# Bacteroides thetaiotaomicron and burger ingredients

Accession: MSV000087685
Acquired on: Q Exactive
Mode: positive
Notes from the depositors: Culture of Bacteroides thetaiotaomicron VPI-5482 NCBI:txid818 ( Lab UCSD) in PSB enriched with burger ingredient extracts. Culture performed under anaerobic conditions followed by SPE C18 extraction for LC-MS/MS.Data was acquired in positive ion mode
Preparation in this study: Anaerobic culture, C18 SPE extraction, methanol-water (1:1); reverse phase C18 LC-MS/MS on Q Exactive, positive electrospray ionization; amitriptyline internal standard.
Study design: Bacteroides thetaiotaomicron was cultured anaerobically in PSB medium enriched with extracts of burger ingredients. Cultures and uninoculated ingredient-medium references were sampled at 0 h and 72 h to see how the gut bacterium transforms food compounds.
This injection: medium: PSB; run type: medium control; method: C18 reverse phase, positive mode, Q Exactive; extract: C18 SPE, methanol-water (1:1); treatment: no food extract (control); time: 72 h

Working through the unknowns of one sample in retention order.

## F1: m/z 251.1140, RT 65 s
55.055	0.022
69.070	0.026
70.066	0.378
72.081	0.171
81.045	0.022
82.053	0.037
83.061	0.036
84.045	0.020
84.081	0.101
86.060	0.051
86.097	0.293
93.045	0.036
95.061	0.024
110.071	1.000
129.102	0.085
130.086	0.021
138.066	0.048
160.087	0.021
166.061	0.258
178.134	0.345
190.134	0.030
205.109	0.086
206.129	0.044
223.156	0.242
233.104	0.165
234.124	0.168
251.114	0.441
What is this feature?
C11H15N4O3+; most likely C11H14N4O3 as [M+H]+. No structure assigned. Class: Carboxylic acids and derivatives. Confidence 0.82.
Peak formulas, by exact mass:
  m/z 251.114 C11H15N4O3+ precursor
  m/z 233.104 C11H13N4O2+ loss of H2O
  m/z 205.109 C10H13N4O+ loss of CH2O2
  m/z 166.061 C7H8N3O2+ loss of C4H7NO
  m/z 138.066 C6H8N3O+ loss of C5H7NO2
  m/z 110.071 C5H8N3+ loss of C6H7NO3
  m/z 86.097 C5H12N+ loss of C6H3N3O3
  m/z 86.060 C4H8NO+ loss of C7H7N3O2
  m/z 84.081 C5H10N+ loss of C6H5N3O3
  m/z 72.081 C4H10N+ loss of C7H5N3O3
  m/z 70.066 C4H8N+ loss of C7H7N3O3

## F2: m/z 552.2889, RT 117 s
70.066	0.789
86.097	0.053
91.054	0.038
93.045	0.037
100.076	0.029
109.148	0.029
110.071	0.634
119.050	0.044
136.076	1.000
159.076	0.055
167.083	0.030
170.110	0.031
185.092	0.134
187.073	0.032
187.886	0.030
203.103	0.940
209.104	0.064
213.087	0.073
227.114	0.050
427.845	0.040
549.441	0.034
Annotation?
Fragments with one fitting formula: 136.076 C8H10NO+, 110.071 C5H8N3+, 86.097 C5H12N+, 70.066 C4H8N+. Often a marker: 136.076 (tyrosine immonium), 110.071 (histidine immonium), 70.066 (proline immonium); isomers are possible.

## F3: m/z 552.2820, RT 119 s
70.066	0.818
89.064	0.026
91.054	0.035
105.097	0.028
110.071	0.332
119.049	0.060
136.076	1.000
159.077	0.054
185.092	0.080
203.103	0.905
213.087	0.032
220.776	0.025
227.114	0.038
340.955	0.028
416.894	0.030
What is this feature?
Fragments with one fitting formula: 159.077 C6H11N2O3+, 136.076 C8H10NO+, 110.071 C5H8N3+, 70.066 C4H8N+. Often a marker: 136.076 (tyrosine immonium), 110.071 (histidine immonium), 70.066 (proline immonium); isomers are possible. Tentative formulas, best first: C29H38N5O6+ 0.16.

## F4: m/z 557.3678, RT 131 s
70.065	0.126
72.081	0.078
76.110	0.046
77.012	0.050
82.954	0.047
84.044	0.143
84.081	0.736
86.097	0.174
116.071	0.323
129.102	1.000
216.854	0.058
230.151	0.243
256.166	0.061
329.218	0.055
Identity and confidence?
C26H49N6O7+; most likely C26H48N6O7 as [M+H]+. No structure assigned. This scan alone may not settle the call. Confidence 0.77.
Peak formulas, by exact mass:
  m/z 329.218 C15H29N4O4+
  m/z 256.166 C12H22N3O3+
  m/z 230.151 C10H20N3O3+
  m/z 129.102 C6H13N2O+
  m/z 116.071 C5H10NO2+
  m/z 86.097 C5H12N+
  m/z 84.081 C5H10N+
  m/z 84.044 C4H6NO+
  m/z 72.081 C4H10N+
  m/z 70.065 C4H8N+
Ranked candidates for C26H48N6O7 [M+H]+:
  CCC(C)C(NC(=O)C(NC(=O)C(CCCCN)NC(=O)C(N)C(C)O)C(C)C)C(=O)N1CCCC1C(=O)O: 0.12
  other: 0.88

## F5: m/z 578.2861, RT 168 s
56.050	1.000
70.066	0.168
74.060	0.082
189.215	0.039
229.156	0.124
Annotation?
Ion formula probably C24H44N5O9S+. Class: Polypeptides. This scan alone may not settle the call. Confidence 0.90.
Peak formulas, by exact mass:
  m/z 229.156 C11H21N2O3+
  m/z 74.060 C3H8NO+
  m/z 70.066 C4H8N+
  m/z 56.050 C3H6N+

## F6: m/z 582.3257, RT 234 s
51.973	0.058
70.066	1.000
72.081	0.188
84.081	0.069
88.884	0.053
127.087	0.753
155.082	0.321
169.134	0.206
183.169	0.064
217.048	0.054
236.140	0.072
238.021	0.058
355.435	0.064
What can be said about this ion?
C26H44N7O8+; most likely C26H43N7O8 as [M+H]+. No structure assigned. Confidence 0.90.
Peak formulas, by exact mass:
  m/z 238.021 C7H4N5O5+
  m/z 236.140 C12H18N3O2+
  m/z 169.134 C9H17N2O+
  m/z 155.082 C7H11N2O2+
  m/z 127.087 C6H11N2O+
  m/z 84.081 C5H10N+
  m/z 72.081 C4H10N+
  m/z 70.066 C4H8N+
Ranked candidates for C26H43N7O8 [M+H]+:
  CC(C)C(NC(=O)C1CCCN1C(=O)CN)C(=O)NCC(=O)N1CCCC1C(=O)NC(C(=O)NCC(=O)O)C(C)C (in silico): 0.18
  other: 0.82

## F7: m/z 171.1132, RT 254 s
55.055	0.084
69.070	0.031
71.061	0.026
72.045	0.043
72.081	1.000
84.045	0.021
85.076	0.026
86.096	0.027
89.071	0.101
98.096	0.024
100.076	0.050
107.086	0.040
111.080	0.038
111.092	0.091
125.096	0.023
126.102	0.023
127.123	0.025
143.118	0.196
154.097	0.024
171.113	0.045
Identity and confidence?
C8H15N2O2+; most likely C8H14N2O2 as [M+H]+. No structure assigned. Class: Carboxylic acids and derivatives. Confidence 0.85.
Peak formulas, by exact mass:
  m/z 171.113 C8H15N2O2+ precursor
  m/z 143.118 C7H15N2O+ loss of CO
  m/z 111.092 C6H11N2+ loss of C2H4O2
  m/z 100.076 C5H10NO+ loss of C3H5NO
  m/z 89.071 C3H9N2O+ loss of C5H6O
  m/z 72.081 C4H10N+ loss of C4H5NO2
  m/z 72.045 C3H6NO+ loss of C5H9NO
  m/z 55.055 C4H7+ loss of C4H8N2O2
Ranked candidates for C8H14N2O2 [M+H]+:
  2-methyl-5-propan-2-yl-2,5-dihydropyrazine-3,6-diol, CC1N=C(O)C(C(C)C)N=C1O: 0.35
  other: 0.65

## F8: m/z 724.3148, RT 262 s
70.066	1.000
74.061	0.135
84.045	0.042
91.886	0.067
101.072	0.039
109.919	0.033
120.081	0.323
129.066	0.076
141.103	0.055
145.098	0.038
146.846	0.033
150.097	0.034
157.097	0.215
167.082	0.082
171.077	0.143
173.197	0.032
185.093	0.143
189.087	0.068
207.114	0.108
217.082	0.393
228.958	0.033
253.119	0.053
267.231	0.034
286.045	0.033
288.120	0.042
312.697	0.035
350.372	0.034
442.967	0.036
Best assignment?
C31H46N7O13+; most likely C31H45N7O13 as [M+H]+. No structure assigned. Confidence 0.90.
Peak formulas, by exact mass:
  m/z 253.119 C12H17N2O4+
  m/z 217.082 C8H13N2O5+
  m/z 207.114 C11H15N2O2+
  m/z 189.087 C7H13N2O4+
  m/z 185.093 C8H13N2O3+
  m/z 171.077 C7H11N2O3+
  m/z 167.082 C8H11N2O2+
  m/z 157.097 C7H13N2O2+
  m/z 141.103 C7H13N2O+
  m/z 129.066 C5H9N2O2+
  m/z 120.081 C8H10N+
  m/z 84.045 C4H6NO+
  m/z 74.061 C3H8NO+
  m/z 70.066 C4H8N+
Ranked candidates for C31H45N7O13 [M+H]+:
  CC(NC(=O)C(CC(=O)O)NC(=O)C(N)C(C)O)C(=O)N1CCCC1C(=O)NC(CO)C(=O)NC(Cc1ccccc1)C(=O)NC(CO)C(=O)O (in silico): 0.20
  other: 0.80

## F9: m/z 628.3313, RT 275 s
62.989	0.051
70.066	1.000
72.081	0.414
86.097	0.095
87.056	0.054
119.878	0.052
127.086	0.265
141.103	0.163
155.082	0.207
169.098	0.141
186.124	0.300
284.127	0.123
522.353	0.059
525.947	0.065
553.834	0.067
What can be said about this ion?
C27H46N7O10+; most likely C27H45N7O10 as [M+H]+. No structure assigned. Class: Carboxylic acids and derivatives. This scan alone may not settle the call. Confidence 0.91.
Peak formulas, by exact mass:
  m/z 186.124 C8H16N3O2+
  m/z 169.098 C8H13N2O2+
  m/z 155.082 C7H11N2O2+
  m/z 141.103 C7H13N2O+
  m/z 127.086 C6H11N2O+
  m/z 86.097 C5H12N+
  m/z 72.081 C4H10N+
  m/z 70.066 C4H8N+

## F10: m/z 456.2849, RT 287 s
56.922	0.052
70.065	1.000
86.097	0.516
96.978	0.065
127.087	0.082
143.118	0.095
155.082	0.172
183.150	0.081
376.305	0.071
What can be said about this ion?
Fragments with one fitting formula: 155.082 C7H11N2O2+, 143.118 C7H15N2O+, 127.087 C6H11N2O+, 86.097 C5H12N+, 70.065 C4H8N+. Often a marker: 86.097 (leucine or isoleucine immonium), 70.065 (proline immonium); isomers are possible.

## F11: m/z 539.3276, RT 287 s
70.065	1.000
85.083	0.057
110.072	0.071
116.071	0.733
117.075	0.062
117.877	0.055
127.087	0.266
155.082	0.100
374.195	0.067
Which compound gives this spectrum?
Fragments with one fitting formula: 155.082 C7H11N2O2+, 127.087 C6H11N2O+, 116.071 C5H10NO2+, 110.072 C5H8N3+, 70.065 C4H8N+. Often a marker: 70.065 (proline immonium); isomers are possible.

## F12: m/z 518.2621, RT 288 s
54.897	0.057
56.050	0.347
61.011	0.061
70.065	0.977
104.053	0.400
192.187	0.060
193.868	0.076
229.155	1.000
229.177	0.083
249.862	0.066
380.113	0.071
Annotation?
Ion formula probably C25H36N5O7+. Another ion of the same compound would help confirm this. Confidence 0.52.
Peak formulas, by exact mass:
  m/z 229.155 C11H21N2O3+
  m/z 70.065 C4H8N+
  m/z 56.050 C3H6N+

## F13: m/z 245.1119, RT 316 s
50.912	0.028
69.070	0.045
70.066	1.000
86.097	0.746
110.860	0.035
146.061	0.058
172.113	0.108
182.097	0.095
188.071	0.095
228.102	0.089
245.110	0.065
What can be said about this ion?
Fragments with one fitting formula: 172.113 C12H14N+, 86.097 C5H12N+, 70.066 C4H8N+. Often a marker: 86.097 (leucine or isoleucine immonium), 70.066 (proline immonium); isomers are possible.

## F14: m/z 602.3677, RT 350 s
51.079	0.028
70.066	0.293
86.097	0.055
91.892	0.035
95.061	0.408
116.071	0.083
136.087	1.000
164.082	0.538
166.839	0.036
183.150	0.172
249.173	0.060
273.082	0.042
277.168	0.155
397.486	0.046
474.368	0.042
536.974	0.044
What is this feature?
Fragments with one fitting formula: 136.087 C7H10N3+, 116.071 C5H10NO2+, 95.061 C5H7N2+, 86.097 C5H12N+, 70.066 C4H8N+. Often a marker: 70.066 (proline immonium); isomers are possible.

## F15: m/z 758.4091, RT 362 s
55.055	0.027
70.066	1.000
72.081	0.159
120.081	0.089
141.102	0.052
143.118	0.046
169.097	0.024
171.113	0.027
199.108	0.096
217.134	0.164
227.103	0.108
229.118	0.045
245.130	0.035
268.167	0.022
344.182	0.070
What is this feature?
Ion formula probably C37H56N7O10+. Class: Carboxylic acids and derivatives. Confidence 0.86.
Peak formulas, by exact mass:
  m/z 229.118 C10H17N2O4+
  m/z 227.103 C10H15N2O4+
  m/z 217.134 C13H17N2O+
  m/z 199.108 C9H15N2O3+
  m/z 143.118 C7H15N2O+
  m/z 141.102 C7H13N2O+
  m/z 120.081 C8H10N+
  m/z 72.081 C4H10N+
  m/z 70.066 C4H8N+
